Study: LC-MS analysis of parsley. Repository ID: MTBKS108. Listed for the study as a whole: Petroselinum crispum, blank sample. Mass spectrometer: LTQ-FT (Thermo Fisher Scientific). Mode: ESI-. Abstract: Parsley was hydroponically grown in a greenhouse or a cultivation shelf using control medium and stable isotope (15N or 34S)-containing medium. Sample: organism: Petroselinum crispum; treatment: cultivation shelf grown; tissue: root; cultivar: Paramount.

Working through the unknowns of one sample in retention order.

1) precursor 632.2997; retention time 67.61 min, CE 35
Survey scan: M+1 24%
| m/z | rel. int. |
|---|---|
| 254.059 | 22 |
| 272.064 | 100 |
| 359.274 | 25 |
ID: Tentative composition C35H43ClN5O4-.
Peak formulas, by exact mass: m/z 254.059 C12H13ClNO3-

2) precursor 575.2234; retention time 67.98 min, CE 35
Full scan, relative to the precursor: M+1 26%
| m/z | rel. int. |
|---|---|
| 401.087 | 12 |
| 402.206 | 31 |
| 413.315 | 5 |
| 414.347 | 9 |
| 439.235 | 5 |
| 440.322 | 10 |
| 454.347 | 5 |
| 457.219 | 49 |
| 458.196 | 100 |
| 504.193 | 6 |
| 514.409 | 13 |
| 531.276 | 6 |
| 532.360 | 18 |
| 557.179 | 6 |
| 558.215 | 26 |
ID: Candidate ion formulas, none certain: C28H35N2O11- 0.14.

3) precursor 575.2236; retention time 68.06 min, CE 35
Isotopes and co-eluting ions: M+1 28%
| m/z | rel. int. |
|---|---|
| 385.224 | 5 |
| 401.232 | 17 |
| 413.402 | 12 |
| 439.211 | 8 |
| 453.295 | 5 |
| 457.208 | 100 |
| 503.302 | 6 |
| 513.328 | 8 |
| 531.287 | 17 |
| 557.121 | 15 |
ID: Candidate ion formulas, none certain: C28H35N2O11- 0.25.
